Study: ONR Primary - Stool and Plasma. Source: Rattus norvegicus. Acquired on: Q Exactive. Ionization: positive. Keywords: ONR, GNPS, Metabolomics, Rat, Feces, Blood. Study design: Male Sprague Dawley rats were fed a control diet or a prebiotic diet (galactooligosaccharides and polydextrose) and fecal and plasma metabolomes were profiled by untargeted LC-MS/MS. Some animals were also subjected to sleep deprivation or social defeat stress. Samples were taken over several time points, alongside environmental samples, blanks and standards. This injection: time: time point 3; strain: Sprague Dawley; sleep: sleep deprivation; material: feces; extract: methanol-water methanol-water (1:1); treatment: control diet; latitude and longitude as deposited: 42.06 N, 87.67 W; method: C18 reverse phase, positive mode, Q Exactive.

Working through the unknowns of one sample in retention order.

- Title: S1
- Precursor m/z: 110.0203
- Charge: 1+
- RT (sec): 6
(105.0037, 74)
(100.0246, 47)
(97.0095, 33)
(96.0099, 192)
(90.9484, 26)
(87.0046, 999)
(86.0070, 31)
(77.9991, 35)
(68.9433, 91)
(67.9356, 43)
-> Reads as magnesium adduct ion (MgC2H4N3O+). Estimated probability 0.92.

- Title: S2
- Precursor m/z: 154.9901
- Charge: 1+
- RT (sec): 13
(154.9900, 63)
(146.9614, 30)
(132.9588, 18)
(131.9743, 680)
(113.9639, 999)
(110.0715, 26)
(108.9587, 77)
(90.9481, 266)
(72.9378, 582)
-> Likely inorganic or metal-containing ion. Estimated probability 0.80.

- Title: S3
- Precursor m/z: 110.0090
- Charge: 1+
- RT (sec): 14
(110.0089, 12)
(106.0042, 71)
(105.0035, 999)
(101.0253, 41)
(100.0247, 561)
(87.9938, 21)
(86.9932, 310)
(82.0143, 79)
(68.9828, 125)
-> Reads as magnesium adduct ion (MgC3H4NO2+). Estimated probability 0.96.

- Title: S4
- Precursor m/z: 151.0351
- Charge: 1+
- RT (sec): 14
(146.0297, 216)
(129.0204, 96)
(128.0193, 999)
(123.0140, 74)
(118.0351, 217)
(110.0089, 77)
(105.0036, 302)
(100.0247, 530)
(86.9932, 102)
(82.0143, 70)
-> Reads as magnesium adduct ion (MgC5H7N2O2+). Estimated probability 0.79.

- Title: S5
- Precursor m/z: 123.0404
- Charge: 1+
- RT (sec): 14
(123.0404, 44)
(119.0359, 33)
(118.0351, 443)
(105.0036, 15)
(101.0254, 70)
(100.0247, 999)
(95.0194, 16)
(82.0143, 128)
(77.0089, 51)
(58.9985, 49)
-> Reads as magnesium adduct ion (MgC4H7N2O+). Estimated probability 0.89.

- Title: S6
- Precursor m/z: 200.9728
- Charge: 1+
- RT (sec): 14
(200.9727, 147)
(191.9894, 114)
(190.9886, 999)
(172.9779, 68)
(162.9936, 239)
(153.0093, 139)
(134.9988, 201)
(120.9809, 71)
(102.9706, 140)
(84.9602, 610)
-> Reads as calcium adduct ion (CaC8H3NO3+). Estimated probability 0.93.

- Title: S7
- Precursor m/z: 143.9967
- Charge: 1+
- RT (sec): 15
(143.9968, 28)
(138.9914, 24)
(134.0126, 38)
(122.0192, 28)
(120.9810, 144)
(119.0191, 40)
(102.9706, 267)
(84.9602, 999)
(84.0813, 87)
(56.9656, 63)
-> Likely inorganic or metal-containing ion. Estimated probability 0.80.

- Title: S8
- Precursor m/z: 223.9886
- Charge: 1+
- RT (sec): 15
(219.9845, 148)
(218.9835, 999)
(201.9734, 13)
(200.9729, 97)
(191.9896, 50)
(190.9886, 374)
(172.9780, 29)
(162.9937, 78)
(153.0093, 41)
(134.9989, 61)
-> Likely metal adduct ion. Estimated probability 0.58.

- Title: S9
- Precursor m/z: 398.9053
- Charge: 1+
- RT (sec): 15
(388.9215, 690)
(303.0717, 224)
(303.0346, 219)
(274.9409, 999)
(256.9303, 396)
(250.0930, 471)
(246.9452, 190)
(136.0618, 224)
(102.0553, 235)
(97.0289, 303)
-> Likely inorganic or metal-containing ion. Estimated probability 0.80.

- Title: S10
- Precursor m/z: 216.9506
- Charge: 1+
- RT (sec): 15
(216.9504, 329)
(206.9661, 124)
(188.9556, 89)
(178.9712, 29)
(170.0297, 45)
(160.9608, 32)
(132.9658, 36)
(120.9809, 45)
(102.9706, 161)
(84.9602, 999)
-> Likely inorganic or metal-containing ion. Estimated probability 0.80.

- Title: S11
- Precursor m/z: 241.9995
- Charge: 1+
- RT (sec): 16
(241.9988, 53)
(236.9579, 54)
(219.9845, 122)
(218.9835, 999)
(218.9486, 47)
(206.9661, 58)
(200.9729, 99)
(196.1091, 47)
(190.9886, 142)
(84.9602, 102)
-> Likely inorganic or metal-containing ion. This scan alone may not settle the call. Estimated probability 0.78.

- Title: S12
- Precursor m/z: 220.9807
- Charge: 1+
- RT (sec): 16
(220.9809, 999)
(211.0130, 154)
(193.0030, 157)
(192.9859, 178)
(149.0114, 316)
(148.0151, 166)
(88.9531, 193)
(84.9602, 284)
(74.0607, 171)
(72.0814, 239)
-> Mass differences fit CO to 192.9859. No formula scored well. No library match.

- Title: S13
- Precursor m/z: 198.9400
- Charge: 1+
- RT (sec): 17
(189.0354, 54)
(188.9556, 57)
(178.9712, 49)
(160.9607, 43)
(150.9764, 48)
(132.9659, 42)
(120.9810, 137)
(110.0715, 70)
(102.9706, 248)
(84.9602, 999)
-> Likely inorganic or metal-containing ion. Estimated probability 0.80.

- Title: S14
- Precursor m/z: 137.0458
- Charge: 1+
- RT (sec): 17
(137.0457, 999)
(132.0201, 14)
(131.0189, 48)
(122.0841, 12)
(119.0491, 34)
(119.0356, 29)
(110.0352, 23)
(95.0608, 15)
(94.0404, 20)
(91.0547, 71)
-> Mass differences fit H2O to 119.0356, HCN to 110.0352, HNCO to 94.0404. The ion is C5H5N4O+.

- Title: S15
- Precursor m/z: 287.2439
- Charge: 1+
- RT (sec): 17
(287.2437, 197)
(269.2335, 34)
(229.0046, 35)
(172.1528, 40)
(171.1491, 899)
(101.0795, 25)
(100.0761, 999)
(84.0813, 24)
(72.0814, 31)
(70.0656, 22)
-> Peaks explained: 171.1491 C9H19N2O+, 100.0761 C5H10NO+. [M+H]+ of C14H30N4O2, probably N1,N12-Diacetylspermine, CC(=O)NCCCNCCCCNCCCNC(C)=O. Estimated probability 0.73.
Structure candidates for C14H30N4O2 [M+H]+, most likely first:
- 73% N1,N12-Diacetylspermine, CC(=O)NCCCNCCCCNCCCNC(C)=O
- 27% not listed

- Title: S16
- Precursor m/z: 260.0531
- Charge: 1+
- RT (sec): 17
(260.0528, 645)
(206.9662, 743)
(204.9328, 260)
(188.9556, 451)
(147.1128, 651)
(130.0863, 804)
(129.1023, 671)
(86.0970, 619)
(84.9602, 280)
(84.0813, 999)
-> Best ion formula, uncertain: C6H15NO8P+. The call may need more than this one scan.

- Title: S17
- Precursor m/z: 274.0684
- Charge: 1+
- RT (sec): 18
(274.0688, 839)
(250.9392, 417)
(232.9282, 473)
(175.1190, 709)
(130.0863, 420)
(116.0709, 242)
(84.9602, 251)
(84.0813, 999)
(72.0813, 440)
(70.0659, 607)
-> Fragments with one fitting formula: 130.0863 C6H12NO2+, 84.0813 C5H10N+, 72.0813 C4H10N+. No formula scored well. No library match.

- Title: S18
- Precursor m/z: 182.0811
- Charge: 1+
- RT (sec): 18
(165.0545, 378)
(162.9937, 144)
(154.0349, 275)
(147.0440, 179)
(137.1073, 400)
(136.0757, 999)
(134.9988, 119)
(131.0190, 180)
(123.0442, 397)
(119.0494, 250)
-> Mass differences fit NH3 to 165.0545, H2O + NH3 to 147.0440, CH2O2 to 136.0757. [M+H]+ of C9H11NO3, probably Tyrosine, NC(Cc1ccc(O)cc1)C(=O)O. This scan alone may not settle the call. Estimated probability 0.71.
Structure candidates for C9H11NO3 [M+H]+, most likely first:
- 71% Tyrosine, NC(Cc1ccc(O)cc1)C(=O)O
- 29% not listed

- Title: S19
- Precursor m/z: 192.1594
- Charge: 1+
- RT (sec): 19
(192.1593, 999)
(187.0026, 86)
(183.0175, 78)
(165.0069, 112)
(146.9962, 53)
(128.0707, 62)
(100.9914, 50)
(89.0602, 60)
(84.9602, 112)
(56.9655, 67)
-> The ion is C9H22NO3+. This scan alone may not settle the call.

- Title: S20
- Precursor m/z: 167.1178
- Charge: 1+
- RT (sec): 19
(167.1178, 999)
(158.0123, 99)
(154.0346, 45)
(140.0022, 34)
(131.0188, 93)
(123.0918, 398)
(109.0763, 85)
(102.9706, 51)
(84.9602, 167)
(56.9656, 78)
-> Fragments: 123.0918 C7H11N2+, 109.0763 C6H9N2+. The ion is C9H15N2O+.

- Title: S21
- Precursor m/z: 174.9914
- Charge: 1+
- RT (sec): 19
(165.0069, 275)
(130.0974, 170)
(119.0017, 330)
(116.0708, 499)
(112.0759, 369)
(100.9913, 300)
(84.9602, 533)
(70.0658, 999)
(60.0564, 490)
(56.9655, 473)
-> Reads as calcium adduct ion (CaC4H7O5+). Estimated probability 0.59.

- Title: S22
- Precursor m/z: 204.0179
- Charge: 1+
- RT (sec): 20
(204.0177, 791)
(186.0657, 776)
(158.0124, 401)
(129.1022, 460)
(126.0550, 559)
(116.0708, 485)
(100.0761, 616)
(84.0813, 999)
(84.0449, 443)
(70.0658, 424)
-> Mass differences fit CH2O2 to 158.0124. Fragments with one fitting formula: 84.0449 C4H6NO+. No formula scored well. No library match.

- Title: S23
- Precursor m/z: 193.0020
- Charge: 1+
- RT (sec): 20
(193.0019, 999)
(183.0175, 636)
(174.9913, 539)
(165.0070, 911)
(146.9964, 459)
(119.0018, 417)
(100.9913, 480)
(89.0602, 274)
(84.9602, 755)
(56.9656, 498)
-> Reads as calcium adduct ion (CaC4H9O6+). Estimated probability 0.97.

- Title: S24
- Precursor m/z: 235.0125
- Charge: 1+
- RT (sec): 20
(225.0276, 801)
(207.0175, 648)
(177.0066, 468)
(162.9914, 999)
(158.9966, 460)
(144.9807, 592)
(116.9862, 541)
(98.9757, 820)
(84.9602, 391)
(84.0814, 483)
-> Reads as calcium adduct ion (CaC6H11O7+). Estimated probability 0.51.

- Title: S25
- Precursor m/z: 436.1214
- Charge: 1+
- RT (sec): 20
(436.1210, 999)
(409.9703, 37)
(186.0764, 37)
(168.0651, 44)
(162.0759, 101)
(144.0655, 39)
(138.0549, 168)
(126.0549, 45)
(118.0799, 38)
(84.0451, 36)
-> Fragments: 168.0651 C8H10NO3+, 162.0759 C6H12NO4+, 138.0549 C7H8NO2+, 126.0549 C6H8NO2+. Best ion formula, uncertain: C13H27NO13P+. Estimated probability 0.61.
Structure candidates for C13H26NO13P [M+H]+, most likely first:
- 30% CC(=O)NC1C(O)OC(CO)C(O)C1OP(=O)(O)OCC(O)C(O)C(O)CO
- 8% 4-(N-acetyl-glucosaminyl)-ribitol 1-phosphate, CC(=O)NC1C(OC(CO)C(O)C(O)COP(=O)(O)O)OC(CO)C(O)C1O
- 8% CC(=O)NC1C(OC(COP(=O)(O)O)C(O)C(O)CO)OC(CO)C(O)C1O
- 54% not listed

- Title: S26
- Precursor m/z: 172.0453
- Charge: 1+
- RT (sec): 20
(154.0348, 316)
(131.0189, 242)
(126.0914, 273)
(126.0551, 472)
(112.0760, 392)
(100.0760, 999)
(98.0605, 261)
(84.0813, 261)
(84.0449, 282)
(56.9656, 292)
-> Mass differences fit H2O to 154.0348. No formula scored well. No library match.

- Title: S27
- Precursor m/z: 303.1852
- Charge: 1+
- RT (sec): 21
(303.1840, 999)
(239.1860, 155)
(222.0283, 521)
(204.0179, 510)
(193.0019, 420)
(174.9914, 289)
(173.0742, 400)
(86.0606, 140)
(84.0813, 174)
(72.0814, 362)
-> Fragments with one fitting formula: 86.0606 C4H8NO+, 84.0813 C5H10N+, 72.0814 C4H10N+. No formula scored well. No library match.

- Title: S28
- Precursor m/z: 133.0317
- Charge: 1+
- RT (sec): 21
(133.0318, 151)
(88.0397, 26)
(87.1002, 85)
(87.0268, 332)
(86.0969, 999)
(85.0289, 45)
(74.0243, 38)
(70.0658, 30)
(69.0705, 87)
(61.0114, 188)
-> Mass differences fit CH2O2 to 87.0268. No formula scored well. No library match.

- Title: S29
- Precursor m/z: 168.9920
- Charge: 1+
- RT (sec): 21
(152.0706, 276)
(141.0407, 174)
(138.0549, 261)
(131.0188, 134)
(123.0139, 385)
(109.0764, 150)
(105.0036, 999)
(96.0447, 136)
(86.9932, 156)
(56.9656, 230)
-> No formula scored well. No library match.

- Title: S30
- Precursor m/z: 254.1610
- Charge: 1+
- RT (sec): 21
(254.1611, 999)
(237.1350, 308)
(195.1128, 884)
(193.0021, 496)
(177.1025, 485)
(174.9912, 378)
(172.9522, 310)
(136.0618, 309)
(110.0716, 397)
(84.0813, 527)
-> Mass differences fit NH3 to 237.1350. Assigned ions: 237.1350 C11H17N4O2+, 195.1128 C10H15N2O2+, 177.1025 C10H13N2O+, 136.0618 C5H6N5+, 110.0716 C5H8N3+, 84.0813 C5H10N+. Best ion formula, uncertain: C11H20N5O2+. Estimated probability 0.54.
Structure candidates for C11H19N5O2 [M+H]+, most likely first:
- 30% Verpacamide A, NC(N)=NCCCC1NC(=O)C2CCCN2C1=O
- 3% CC(CO)c1ncc(CCCN=C(N)N)[nH]c1=O (in silico)
- 67% not listed

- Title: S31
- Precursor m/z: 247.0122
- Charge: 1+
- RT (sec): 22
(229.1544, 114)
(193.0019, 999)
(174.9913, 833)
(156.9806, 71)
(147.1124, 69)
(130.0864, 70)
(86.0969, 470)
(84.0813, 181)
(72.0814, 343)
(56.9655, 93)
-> Reads as calcium adduct ion (CaC7H11O7+). This scan alone may not settle the call. Estimated probability 0.84.

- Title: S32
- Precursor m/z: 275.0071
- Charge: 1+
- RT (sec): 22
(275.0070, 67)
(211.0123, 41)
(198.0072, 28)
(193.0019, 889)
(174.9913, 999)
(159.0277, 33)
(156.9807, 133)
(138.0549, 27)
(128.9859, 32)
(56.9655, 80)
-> Likely metal adduct ion. Estimated probability 0.89.

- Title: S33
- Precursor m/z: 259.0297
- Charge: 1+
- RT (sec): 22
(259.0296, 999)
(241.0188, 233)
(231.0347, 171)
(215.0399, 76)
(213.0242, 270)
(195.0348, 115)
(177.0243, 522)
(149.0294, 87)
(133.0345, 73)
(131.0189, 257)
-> Mass differences fit H2O to 241.0188, CO to 231.0347, CO2 to 215.0399, CH2O2 to 213.0242. No formula scored well. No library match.

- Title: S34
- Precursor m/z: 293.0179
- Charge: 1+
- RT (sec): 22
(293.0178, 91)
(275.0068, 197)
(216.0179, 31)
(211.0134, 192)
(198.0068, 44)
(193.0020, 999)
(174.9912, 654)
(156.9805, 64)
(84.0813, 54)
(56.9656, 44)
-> Likely metal adduct ion. Estimated probability 0.62.
